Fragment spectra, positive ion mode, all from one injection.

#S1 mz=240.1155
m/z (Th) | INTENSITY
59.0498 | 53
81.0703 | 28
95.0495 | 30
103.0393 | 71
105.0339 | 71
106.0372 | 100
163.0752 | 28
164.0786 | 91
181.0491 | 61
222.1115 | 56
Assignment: Low-mass fragments fit 81.0703 C6H9+, 59.0498 C3H7O+. Observed at 30 s.

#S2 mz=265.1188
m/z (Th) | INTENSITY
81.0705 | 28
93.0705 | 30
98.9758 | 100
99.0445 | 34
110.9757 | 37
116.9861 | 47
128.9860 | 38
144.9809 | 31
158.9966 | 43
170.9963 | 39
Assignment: Composition C13H17N2O4+; not identified further. This scan alone may not settle the call. Observed at 30 s.

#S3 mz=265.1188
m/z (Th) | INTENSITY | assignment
81.0705 | 23 | C6H9+
93.0703 | 28 | C7H9+
98.9758 | 100 | 
99.0443 | 30 | C5H7O2+
110.9755 | 29 | 
116.9861 | 35 | 
128.9859 | 26 | 
144.9810 | 20 | 
158.9967 | 23 | 
170.9965 | 34 | 
Assignment: Composition C13H17N2O4+; not identified further. This scan alone may not settle the call. Observed at 31 s.

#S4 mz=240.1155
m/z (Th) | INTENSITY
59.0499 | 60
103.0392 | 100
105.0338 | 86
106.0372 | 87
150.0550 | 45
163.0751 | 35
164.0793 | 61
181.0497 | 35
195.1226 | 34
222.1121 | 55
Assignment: Low-mass fragments fit 59.0499 C3H7O+. Observed at 32 s.

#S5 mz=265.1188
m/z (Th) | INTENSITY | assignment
93.0703 | 43 | C7H9+
98.9758 | 100 | 
99.0445 | 41 | C5H7O2+
110.9755 | 29 | 
116.9860 | 38 | 
128.9861 | 41 | 
144.9809 | 30 | 
158.9965 | 37 | 
170.9966 | 39 | 
247.1320 | 34 | 
Assignment: Composition C13H17N2O4+; not identified further. This scan alone may not settle the call. Observed at 32 s.

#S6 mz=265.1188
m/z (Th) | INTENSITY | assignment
81.0704 | 33 | C6H9+
93.0703 | 47 | C7H9+
95.0861 | 35 | C7H11+
98.9758 | 100 | 
99.0444 | 51 | C5H7O2+
107.0859 | 32 | C8H11+
116.9862 | 40 | 
170.9964 | 46 | 
189.0072 | 32 | 
247.1311 | 32 | 
Assignment: Composition C13H17N2O4+; not identified further. This scan alone may not settle the call. Observed at 32 s.

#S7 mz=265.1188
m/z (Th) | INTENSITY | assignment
93.0702 | 48 | C7H9+
95.0496 | 30 | C6H7O+
98.9757 | 100 | 
99.0444 | 44 | C5H7O2+
109.0650 | 30 | C7H9O+
116.9860 | 46 | 
128.9860 | 35 | 
158.9964 | 38 | 
170.9962 | 47 | 
247.1320 | 39 | 
Assignment: Composition C13H17N2O4+; not identified further. This scan alone may not settle the call. Observed at 33 s.

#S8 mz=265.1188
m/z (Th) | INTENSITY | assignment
81.0704 | 43 | C6H9+
93.0703 | 50 | C7H9+
95.0860 | 43 | C7H11+
98.9757 | 100 | 
99.0445 | 69 | C5H7O2+
109.0650 | 40 | C7H9O+
128.9860 | 38 | 
158.9962 | 39 | 
170.9966 | 40 | 
247.1331 | 47 | 
Assignment: Composition C13H17N2O4+; not identified further. This scan alone may not settle the call. Observed at 34 s.

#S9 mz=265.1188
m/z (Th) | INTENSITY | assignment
81.0704 | 41 | C6H9+
93.0703 | 54 | C7H9+
95.0858 | 39 | C7H11+
98.9758 | 100 | 
99.0444 | 56 | C5H7O2+
109.0650 | 40 | C7H9O+
116.9862 | 45 | 
119.0859 | 39 | C9H11+
170.9962 | 43 | 
247.1319 | 52 | 
Assignment: Composition C13H17N2O4+; not identified further. This scan alone may not settle the call. Observed at 34 s.

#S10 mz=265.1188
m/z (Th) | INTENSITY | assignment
81.0703 | 45 | C6H9+
93.0703 | 69 | C7H9+
95.0496 | 45 | C6H7O+
95.0858 | 45 | C7H11+
98.9757 | 100 | 
99.0443 | 63 | C5H7O2+
107.0857 | 41 | C8H11+
116.9864 | 39 | 
205.1221 | 40 | 
247.1326 | 51 | 
Assignment: Composition C13H17N2O4+; not identified further. This scan alone may not settle the call. Observed at 35 s.

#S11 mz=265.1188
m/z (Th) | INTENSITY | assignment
81.0704 | 42 | C6H9+
93.0702 | 51 | C7H9+
95.0495 | 39 | C6H7O+
95.0859 | 39 | C7H11+
98.9758 | 100 | 
99.0445 | 50 | C5H7O2+
116.9861 | 41 | 
128.9861 | 42 | 
158.9964 | 37 | 
247.1319 | 48 | 
Assignment: Composition C13H17N2O4+; not identified further. This scan alone may not settle the call. Observed at 35 s.

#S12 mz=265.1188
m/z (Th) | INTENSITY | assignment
81.0703 | 42 | C6H9+
93.0703 | 61 | C7H9+
95.0496 | 37 | C6H7O+
98.9758 | 100 | 
99.0446 | 56 | C5H7O2+
109.0651 | 46 | C7H9O+
116.9862 | 44 | 
128.9859 | 35 | 
135.0806 | 40 | C9H11O+
247.1318 | 46 | 
Assignment: Composition C13H17N2O4+; not identified further. This scan alone may not settle the call. Observed at 36 s.

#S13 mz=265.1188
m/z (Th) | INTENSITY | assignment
71.0497 | 46 | C4H7O+
81.0704 | 58 | C6H9+
93.0703 | 80 | C7H9+
95.0495 | 46 | C6H7O+
95.0858 | 55 | C7H11+
98.9757 | 100 | 
99.0444 | 66 | C5H7O2+
105.0703 | 48 | C8H9+
116.9859 | 44 | 
247.1321 | 55 | 
Assignment: Composition C13H17N2O4+; not identified further. This scan alone may not settle the call. Observed at 37 s.

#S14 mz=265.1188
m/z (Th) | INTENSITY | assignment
93.0701 | 85 | C7H9+
95.0496 | 58 | C6H7O+
95.0861 | 58 | C7H11+
98.9759 | 100 | 
99.0445 | 82 | C5H7O2+
109.0652 | 58 | C7H9O+
135.0804 | 56 | C9H11O+
158.9966 | 55 | 
205.1227 | 67 | 
247.1323 | 91 | 
Assignment: Composition C13H17N2O4+; not identified further. This scan alone may not settle the call. Observed at 37 s.

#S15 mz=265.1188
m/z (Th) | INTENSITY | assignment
81.0704 | 61 | C6H9+
85.0653 | 52 | C5H9O+
93.0703 | 56 | C7H9+
95.0496 | 50 | C6H7O+
95.0860 | 51 | C7H11+
98.9758 | 100 | 
99.0445 | 65 | C5H7O2+
105.0704 | 43 | C8H9+
119.0858 | 52 | C9H11+
247.1322 | 65 | 
Assignment: Composition C13H17N2O4+; not identified further. This scan alone may not settle the call. Observed at 38 s.

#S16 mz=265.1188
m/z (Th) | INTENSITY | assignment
81.0705 | 61 | C6H9+
85.0654 | 48 | C5H9O+
93.0704 | 73 | C7H9+
95.0496 | 55 | C6H7O+
95.0860 | 50 | C7H11+
98.9757 | 100 | 
99.0446 | 72 | C5H7O2+
128.9860 | 48 | 
205.1225 | 54 | 
247.1325 | 71 | 
Assignment: Composition C13H17N2O4+; not identified further. This scan alone may not settle the call. Observed at 39 s.

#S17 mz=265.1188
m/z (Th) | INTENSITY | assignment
67.0550 | 50 | C5H7+
81.0704 | 65 | C6H9+
91.0545 | 51 | C7H7+
93.0704 | 82 | C7H9+
95.0861 | 55 | C7H11+
98.9757 | 100 | 
99.0445 | 81 | C5H7O2+
109.0654 | 56 | C7H9O+
121.1013 | 49 | C9H13+
247.1316 | 70 | 
Assignment: Composition C13H17N2O4+; not identified further. This scan alone may not settle the call. Observed at 39 s.

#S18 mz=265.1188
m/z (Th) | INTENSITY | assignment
67.0549 | 66 | C5H7+
85.0654 | 64 | C5H9O+
93.0704 | 98 | C7H9+
95.0496 | 73 | C6H7O+
95.0860 | 70 | C7H11+
98.9759 | 100 | 
99.0445 | 96 | C5H7O2+
109.0651 | 70 | C7H9O+
205.1224 | 63 | 
247.1325 | 83 | 
Assignment: Composition C13H17N2O4+; not identified further. This scan alone may not settle the call. Observed at 40 s.

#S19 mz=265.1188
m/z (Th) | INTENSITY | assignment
81.0704 | 62 | C6H9+
93.0703 | 88 | C7H9+
95.0495 | 61 | C6H7O+
95.0859 | 68 | C7H11+
98.9759 | 82 | 
99.0445 | 100 | C5H7O2+
105.0702 | 57 | C8H9+
107.0859 | 59 | C8H11+
205.1221 | 69 | 
247.1322 | 70 | 
Assignment: Composition C13H17N2O4+; not identified further. This scan alone may not settle the call. Observed at 41 s.

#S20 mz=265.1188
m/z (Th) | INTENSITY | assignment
81.0704 | 68 | C6H9+
85.0654 | 60 | C5H9O+
93.0703 | 100 | C7H9+
95.0859 | 75 | C7H11+
98.9757 | 84 | 
99.0444 | 97 | C5H7O2+
119.0858 | 59 | C9H11+
121.0647 | 59 | C8H9O+
205.1229 | 62 | 
247.1328 | 80 | 
Assignment: Composition C13H17N2O4+; not identified further. This scan alone may not settle the call. Observed at 41 s.

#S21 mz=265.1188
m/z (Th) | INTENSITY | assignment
81.0704 | 92 | C6H9+
93.0704 | 83 | C7H9+
95.0496 | 66 | C6H7O+
95.0860 | 90 | C7H11+
98.9757 | 63 | 
99.0446 | 100 | C5H7O2+
107.0859 | 55 | C8H11+
109.0651 | 55 | C7H9O+
205.1222 | 56 | 
247.1318 | 83 | 
Assignment: Composition C13H17N2O4+; not identified further. This scan alone may not settle the call. Observed at 42 s.

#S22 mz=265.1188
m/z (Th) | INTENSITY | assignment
81.0705 | 66 | C6H9+
93.0703 | 95 | C7H9+
95.0495 | 54 | C6H7O+
95.0860 | 57 | C7H11+
98.9758 | 51 | 
99.0445 | 100 | C5H7O2+
107.0861 | 55 | C8H11+
119.0858 | 53 | C9H11+
121.0649 | 51 | C8H9O+
247.1324 | 83 | 
Assignment: Composition C13H17N2O4+; not identified further. This scan alone may not settle the call. Observed at 42 s.

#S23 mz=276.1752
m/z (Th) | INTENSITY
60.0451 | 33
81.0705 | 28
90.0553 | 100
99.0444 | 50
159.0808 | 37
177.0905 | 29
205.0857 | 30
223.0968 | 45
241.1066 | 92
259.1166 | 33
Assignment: Low-mass fragments fit 90.0553 C3H8NO2+, 81.0705 C6H9+, 60.0451 C2H6NO+. Observed at 43 s.

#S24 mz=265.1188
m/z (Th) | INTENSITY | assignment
81.0705 | 98 | C6H9+
93.0704 | 100 | C7H9+
95.0496 | 65 | C6H7O+
95.0860 | 80 | C7H11+
98.9757 | 62 | 
99.0446 | 90 | C5H7O2+
109.0650 | 76 | C7H9O+
135.0806 | 64 | C9H11O+
205.1223 | 63 | 
247.1317 | 81 | 
Assignment: Composition C13H17N2O4+; not identified further. This scan alone may not settle the call. Observed at 44 s.

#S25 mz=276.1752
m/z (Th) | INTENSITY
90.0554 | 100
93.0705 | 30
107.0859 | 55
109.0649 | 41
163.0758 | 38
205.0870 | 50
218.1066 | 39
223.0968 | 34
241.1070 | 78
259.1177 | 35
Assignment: Low-mass fragments fit 93.0705 C7H9+, 90.0554 C3H8NO2+. Observed at 44 s.

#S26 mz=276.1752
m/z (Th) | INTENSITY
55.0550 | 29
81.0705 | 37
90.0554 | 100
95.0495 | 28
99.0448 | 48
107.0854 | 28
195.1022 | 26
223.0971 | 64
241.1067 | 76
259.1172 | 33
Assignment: Low-mass fragments fit 99.0448 C5H7O2+, 90.0554 C3H8NO2+, 81.0705 C6H9+, 55.0550 C4H7+. Observed at 44 s.

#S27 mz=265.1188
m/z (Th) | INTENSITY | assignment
81.0704 | 69 | C6H9+
93.0702 | 100 | C7H9+
95.0497 | 65 | C6H7O+
95.0859 | 72 | C7H11+
99.0445 | 97 | C5H7O2+
105.0701 | 73 | C8H9+
107.0856 | 71 | C8H11+
119.0856 | 76 | C9H11+
205.1224 | 63 | 
247.1327 | 100 | 
Assignment: Composition C13H17N2O4+; not identified further. This scan alone may not settle the call. Observed at 45 s.

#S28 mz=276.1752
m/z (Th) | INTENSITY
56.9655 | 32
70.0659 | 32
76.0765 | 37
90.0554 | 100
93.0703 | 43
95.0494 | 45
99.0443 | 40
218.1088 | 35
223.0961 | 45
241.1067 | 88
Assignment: Low-mass fragments fit 93.0703 C7H9+, 90.0554 C3H8NO2+, 76.0765 C3H10NO+, 70.0659 C4H8N+. Possible markers: 70.0659 (proline immonium). Observed at 45 s.

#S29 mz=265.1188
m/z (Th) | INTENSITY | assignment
81.0705 | 74 | C6H9+
85.0652 | 68 | C5H9O+
93.0702 | 100 | C7H9+
95.0496 | 61 | C6H7O+
95.0860 | 76 | C7H11+
99.0444 | 79 | C5H7O2+
109.0650 | 63 | C7H9O+
135.0810 | 60 | C9H11O+
205.1223 | 57 | 
247.1331 | 71 | 
Assignment: Composition C13H17N2O4+; not identified further. This scan alone may not settle the call. Observed at 46 s.

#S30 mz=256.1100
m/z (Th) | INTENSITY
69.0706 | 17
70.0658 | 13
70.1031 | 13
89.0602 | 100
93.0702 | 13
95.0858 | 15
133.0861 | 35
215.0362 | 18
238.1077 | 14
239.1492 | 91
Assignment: Probably not a sample metabolite as such: iron adduct ion, FeC10H25O2Na+. This scan alone may not settle the call. Observed at 46 s.

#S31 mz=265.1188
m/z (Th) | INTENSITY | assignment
67.0549 | 56 | C5H7+
81.0705 | 59 | C6H9+
93.0703 | 100 | C7H9+
95.0495 | 65 | C6H7O+
95.0859 | 55 | C7H11+
99.0446 | 85 | C5H7O2+
109.0650 | 52 | C7H9O+
135.0802 | 65 | C9H11O+
205.1219 | 56 | 
247.1327 | 73 | 
Assignment: Composition C13H17N2O4+; not identified further. This scan alone may not settle the call. Observed at 46 s.

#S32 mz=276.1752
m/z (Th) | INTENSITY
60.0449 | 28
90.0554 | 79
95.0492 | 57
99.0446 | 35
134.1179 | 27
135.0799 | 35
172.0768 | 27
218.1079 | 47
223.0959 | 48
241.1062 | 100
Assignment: Low-mass fragments fit 134.1179 C6H16NO2+, 99.0446 C5H7O2+, 90.0554 C3H8NO2+, 60.0449 C2H6NO+. Observed at 46 s.

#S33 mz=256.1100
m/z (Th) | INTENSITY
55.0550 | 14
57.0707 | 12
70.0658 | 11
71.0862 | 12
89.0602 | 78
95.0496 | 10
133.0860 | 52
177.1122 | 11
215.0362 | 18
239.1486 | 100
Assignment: Probably not a sample metabolite as such: iron adduct ion, FeC10H25O2Na+. This scan alone may not settle the call. Observed at 48 s.

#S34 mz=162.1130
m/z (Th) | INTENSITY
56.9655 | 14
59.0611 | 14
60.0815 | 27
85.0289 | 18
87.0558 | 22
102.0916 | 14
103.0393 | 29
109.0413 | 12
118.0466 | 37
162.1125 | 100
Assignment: Best ion formula, uncertain: C7H16NO3+. Observed at 48 s.

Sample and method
Source given for the study: chemicals
Instrument: Q Exactive Plus
Study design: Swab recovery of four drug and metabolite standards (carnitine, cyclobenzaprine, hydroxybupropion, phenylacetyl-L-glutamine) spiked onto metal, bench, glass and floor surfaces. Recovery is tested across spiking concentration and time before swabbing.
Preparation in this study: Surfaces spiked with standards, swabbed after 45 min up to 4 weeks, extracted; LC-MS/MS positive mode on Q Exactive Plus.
Material: carnitine
Dose: 50 uM
Setting: Floor surface
Time: 10080 min
Title: Swabbing Project Massive Documents data
Keywords: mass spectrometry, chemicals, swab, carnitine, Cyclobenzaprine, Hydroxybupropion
